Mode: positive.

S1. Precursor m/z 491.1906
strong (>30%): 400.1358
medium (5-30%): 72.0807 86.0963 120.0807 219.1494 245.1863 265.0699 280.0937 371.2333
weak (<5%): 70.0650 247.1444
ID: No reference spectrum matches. Formula candidates: C24H28N4NaO6+ 0.09. Low-mass fragments fit 120.0807 C8H10N+, 86.0963 C5H12N+, 72.0807 C4H10N+. Observed at 374 s.

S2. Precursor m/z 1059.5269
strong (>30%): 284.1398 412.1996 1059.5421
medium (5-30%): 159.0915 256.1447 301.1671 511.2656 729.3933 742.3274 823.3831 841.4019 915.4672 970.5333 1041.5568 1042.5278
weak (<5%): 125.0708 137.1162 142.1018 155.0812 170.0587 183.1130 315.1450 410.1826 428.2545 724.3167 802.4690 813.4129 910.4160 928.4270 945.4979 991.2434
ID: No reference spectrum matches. No formula scored well. Low-mass fragments fit 159.0915 C10H11N2+, 125.0708 C6H9N2O+. Commonly read as 159.0915 (tryptophan immonium), though other structures fit. Observed at 371 s.

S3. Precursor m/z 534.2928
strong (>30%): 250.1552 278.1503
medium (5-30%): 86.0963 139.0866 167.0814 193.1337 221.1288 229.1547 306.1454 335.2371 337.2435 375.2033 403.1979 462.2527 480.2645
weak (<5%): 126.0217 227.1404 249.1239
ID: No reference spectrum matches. Formula candidates: C26H40N5O7+ 0.22. Low-mass fragments fit 167.0814 C8H11N2O2+, 139.0866 C7H11N2O+, 86.0963 C5H12N+. Observed at 372 s.

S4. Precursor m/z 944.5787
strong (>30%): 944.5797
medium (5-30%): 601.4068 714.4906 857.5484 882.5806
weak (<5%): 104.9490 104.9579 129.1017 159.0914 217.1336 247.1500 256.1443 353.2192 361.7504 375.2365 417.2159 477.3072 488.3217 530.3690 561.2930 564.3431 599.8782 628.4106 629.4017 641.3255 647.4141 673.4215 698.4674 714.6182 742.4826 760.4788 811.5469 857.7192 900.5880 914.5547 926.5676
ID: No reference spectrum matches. No formula scored well. Losses from the precursor: H2O to 926.5676. Low-mass fragments fit 159.0914 C10H11N2+. Observed at 367 s.

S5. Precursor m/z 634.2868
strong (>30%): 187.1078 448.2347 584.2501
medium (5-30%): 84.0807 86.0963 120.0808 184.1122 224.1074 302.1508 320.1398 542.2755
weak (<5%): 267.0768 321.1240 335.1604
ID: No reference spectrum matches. No formula scored well. Low-mass fragments fit 120.0808 C8H10N+, 86.0963 C5H12N+, 84.0807 C5H10N+. Commonly read as 86.0963 (leucine or isoleucine immonium), though other structures fit. Observed at 371 s.

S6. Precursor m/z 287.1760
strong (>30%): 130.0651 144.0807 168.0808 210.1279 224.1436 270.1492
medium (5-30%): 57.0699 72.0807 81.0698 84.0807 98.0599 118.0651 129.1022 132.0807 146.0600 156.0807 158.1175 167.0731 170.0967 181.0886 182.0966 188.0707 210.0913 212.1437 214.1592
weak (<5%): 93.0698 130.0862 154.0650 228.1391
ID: Tentatively CCCCCC1NC(C(=O)O)Cc2c1[nH]c1ccccc21 (C17H22N2O2, [M+H]+). Confidence 0.68. Observed at 361 s.
Peaks: m/z 57.0699 C4H9+; m/z 72.0807 C4H10N+; m/z 81.0698 C6H9+; m/z 84.0807 C5H10N+; m/z 93.0698 C7H9+; m/z 98.0599 C5H8NO+; m/z 118.0651 C8H8N+; m/z 129.1022 C6H13N2O+; m/z 130.0651 C9H8N+; m/z 130.0862 C6H12NO2+; m/z 132.0807 C9H10N+; m/z 144.0807 C10H10N+; m/z 146.0600 C9H8NO+; m/z 154.0650 C11H8N+; m/z 156.0807 C11H10N+; m/z 158.1175 C8H16NO2+; m/z 168.0808 C12H10N+; m/z 170.0967 C12H12N+; m/z 182.0966 C13H12N+; m/z 188.0707 C11H10NO2+; m/z 210.0913 C14H12NO+; m/z 210.1279 C15H16N+; m/z 212.1437 C15H18N+; m/z 214.1592 C15H20N+; m/z 224.1436 C16H18N+; m/z 228.1391 C15H18NO+; m/z 270.1492 C17H20NO2+
Structure candidates for C17H22N2O2 [M+H]+, most likely first: 0.68 CCCCCC1NC(C(=O)O)Cc2c1[nH]c1ccccc21; 0.32 none of these

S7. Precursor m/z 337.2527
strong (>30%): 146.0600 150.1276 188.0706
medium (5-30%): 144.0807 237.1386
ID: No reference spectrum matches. No formula scored well. Observed at 368 s.

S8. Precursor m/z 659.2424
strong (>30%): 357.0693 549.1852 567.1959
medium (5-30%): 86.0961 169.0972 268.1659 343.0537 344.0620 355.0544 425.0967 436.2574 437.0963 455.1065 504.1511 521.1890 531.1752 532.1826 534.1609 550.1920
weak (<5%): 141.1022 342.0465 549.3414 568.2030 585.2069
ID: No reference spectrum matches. No formula scored well. Low-mass fragments fit 169.0972 C8H13N2O2+, 86.0961 C5H12N+. Observed at 361 s.

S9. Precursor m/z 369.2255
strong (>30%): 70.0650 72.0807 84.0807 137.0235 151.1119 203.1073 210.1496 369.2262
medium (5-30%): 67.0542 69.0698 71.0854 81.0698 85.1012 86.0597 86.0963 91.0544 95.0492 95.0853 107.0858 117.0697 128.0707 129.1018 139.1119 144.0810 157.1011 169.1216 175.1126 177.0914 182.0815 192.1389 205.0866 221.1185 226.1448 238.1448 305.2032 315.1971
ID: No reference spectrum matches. No formula scored well. Low-mass fragments fit 157.1011 C12H13+, 151.1119 C10H15O+, 144.0810 C10H10N+, 139.1119 C9H15O+, 128.0707 C6H10NO2+, 117.0697 C9H9+, 107.0858 C8H11+, 95.0853 C7H11+, 95.0492 C6H7O+, 91.0544 C7H7+, 86.0963 C5H12N+, 86.0597 C4H8NO+, 85.1012 C6H13+, 84.0807 C5H10N+, 81.0698 C6H9+, 72.0807 C4H10N+, 71.0854 C5H11+, 70.0650 C4H8N+, 69.0698 C5H9+, 67.0542 C5H7+. Commonly read as 91.0544 (benzyl or tropylium), 86.0963 (leucine or isoleucine immonium), 84.0807 (lysine or pipecolate immonium), though other structures fit. Observed at 371 s.

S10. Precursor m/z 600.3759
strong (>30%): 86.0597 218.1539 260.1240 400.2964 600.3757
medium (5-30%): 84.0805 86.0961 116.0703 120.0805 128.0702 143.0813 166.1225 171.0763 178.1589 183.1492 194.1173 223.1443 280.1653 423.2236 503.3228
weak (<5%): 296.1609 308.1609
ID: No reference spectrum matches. No formula scored well. Low-mass fragments fit 171.0763 C7H11N2O3+, 166.1225 C10H16NO+, 143.0813 C6H11N2O2+, 120.0805 C8H10N+, 116.0703 C5H10NO2+, 86.0961 C5H12N+, 86.0597 C4H8NO+, 84.0805 C5H10N+. Commonly read as 120.0805 (phenylalanine immonium), 86.0961 (leucine or isoleucine immonium), though other structures fit. Observed at 370 s.

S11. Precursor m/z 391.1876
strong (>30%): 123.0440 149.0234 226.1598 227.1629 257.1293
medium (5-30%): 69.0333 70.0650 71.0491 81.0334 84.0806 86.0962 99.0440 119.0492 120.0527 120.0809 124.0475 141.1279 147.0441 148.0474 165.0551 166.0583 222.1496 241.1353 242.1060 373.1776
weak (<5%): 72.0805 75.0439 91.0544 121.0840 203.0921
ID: Tentative composition C20H27N2O6+. A better scan would help confirm this. Confidence 0.81. Observed at 360 s.
Peaks: m/z 69.0333 C4H5O+; m/z 70.0650 C4H8N+; m/z 71.0491 C4H7O+; m/z 72.0805 C4H10N+; m/z 75.0439 C3H7O2+; m/z 81.0334 C5H5O+; m/z 84.0806 C5H10N+; m/z 86.0962 C5H12N+; m/z 91.0544 C7H7+; m/z 99.0440 C5H7O2+; m/z 119.0492 C8H7O+; m/z 120.0809 C8H10N+; m/z 123.0440 C7H7O2+; m/z 141.1279 C9H17O+; m/z 147.0441 C9H7O2+; m/z 149.0234 C8H5O3+; m/z 165.0551 C9H9O3+; m/z 203.0921 C9H15O5+; m/z 222.1496 C13H20NO2+; m/z 226.1598 C16H20N+; m/z 242.1060 C14H14N2O2+•; m/z 257.1293 C15H17N2O2+; m/z 373.1776 C20H25N2O5+

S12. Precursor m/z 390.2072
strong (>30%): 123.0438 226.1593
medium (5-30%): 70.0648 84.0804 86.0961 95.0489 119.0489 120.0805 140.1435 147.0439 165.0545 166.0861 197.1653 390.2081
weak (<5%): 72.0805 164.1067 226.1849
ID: Tentative composition C25H28NO3+. Confidence 0.79. Observed at 361 s.
Peaks: m/z 70.0648 C4H8N+; m/z 72.0805 C4H10N+; m/z 84.0804 C5H10N+; m/z 86.0961 C5H12N+; m/z 95.0489 C6H7O+; m/z 119.0489 C8H7O+; m/z 120.0805 C8H10N+; m/z 123.0438 C7H7O2+; m/z 140.1435 C9H18N+; m/z 147.0439 C9H7O2+; m/z 164.1067 C10H14NO+; m/z 165.0545 C9H9O3+; m/z 166.0861 C9H12NO2+; m/z 226.1593 C16H20N+; m/z 390.2081 C25H28NO3+ precursor

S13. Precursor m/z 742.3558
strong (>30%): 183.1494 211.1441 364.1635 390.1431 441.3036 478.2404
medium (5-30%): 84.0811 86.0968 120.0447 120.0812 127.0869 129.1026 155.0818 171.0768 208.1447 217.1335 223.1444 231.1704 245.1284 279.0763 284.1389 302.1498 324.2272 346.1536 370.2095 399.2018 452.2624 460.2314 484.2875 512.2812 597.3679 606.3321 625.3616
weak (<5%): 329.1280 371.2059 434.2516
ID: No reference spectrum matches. Formula candidates: C38H52N3O12+ 0.11. Low-mass fragments fit 171.0768 C7H11N2O3+, 155.0818 C7H11N2O2+, 129.1026 C6H13N2O+, 127.0869 C6H11N2O+, 120.0812 C8H10N+, 86.0968 C5H12N+, 84.0811 C5H10N+. Commonly read as 86.0968 (leucine or isoleucine immonium), 84.0811 (lysine or pipecolate immonium), though other structures fit. Observed at 368 s.

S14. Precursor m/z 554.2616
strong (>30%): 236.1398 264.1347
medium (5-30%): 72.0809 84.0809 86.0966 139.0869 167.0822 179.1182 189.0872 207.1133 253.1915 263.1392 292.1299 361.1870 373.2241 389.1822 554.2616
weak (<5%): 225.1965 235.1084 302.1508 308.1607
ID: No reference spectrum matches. Formula candidates: C28H36N5O7+ 0.30. Low-mass fragments fit 139.0869 C7H11N2O+, 86.0966 C5H12N+, 84.0809 C5H10N+, 72.0809 C4H10N+. Observed at 365 s.

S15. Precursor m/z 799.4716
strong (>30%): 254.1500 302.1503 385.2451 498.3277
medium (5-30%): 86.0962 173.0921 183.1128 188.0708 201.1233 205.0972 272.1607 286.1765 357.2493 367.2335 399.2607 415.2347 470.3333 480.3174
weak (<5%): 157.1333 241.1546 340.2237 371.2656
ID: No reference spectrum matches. No formula scored well. Low-mass fragments fit 173.0921 C7H13N2O3+, 86.0962 C5H12N+. Observed at 366 s.

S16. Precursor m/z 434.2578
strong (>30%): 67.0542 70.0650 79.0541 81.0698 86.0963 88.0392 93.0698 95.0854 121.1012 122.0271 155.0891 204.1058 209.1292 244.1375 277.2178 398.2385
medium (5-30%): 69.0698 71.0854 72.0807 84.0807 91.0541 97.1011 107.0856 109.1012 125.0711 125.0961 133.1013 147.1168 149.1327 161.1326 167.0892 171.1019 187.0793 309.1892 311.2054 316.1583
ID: Likely formula C21H39NO6S ([M+H]+, ion C21H40NO6S+). Confidence 0.93. Observed at 371 s.
Peaks: m/z 67.0542 C5H7+; m/z 69.0698 C5H9+; m/z 70.0650 C4H8N+; m/z 71.0854 C5H11+; m/z 72.0807 C4H10N+; m/z 79.0541 C6H7+; m/z 81.0698 C6H9+; m/z 84.0807 C5H10N+; m/z 86.0963 C5H12N+; m/z 88.0392 C3H6NO2+; m/z 91.0541 C7H7+; m/z 93.0698 C7H9+; m/z 95.0854 C7H11+; m/z 97.1011 C7H13+; m/z 107.0856 C8H11+; m/z 109.1012 C8H13+; m/z 121.1012 C9H13+; m/z 122.0271 C3H8NO2S+; m/z 125.0961 C8H13O+; m/z 133.1013 C10H13+; m/z 147.1168 C11H15+; m/z 149.1327 C11H17+; m/z 155.0891 C9H15S+; m/z 161.1326 C12H17+; m/z 167.0892 C10H15S+; m/z 171.1019 C9H15O3+; m/z 187.0793 C9H15O2S+; m/z 204.1058 C9H18NO2S+; m/z 244.1375 C12H22NO2S+; m/z 309.1892 C18H29O2S+; m/z 311.2054 C18H31O2S+; m/z 316.1583 C15H26NO4S+

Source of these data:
Sample origin: Burkholderia
MS platform: Orbitrap ID-X
Preparation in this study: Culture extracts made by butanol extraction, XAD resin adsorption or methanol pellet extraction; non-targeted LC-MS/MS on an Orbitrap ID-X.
Run details: medium: 2S4G; method: Orbitrap ID-X LC-MS/MS; extract: butanol
Study: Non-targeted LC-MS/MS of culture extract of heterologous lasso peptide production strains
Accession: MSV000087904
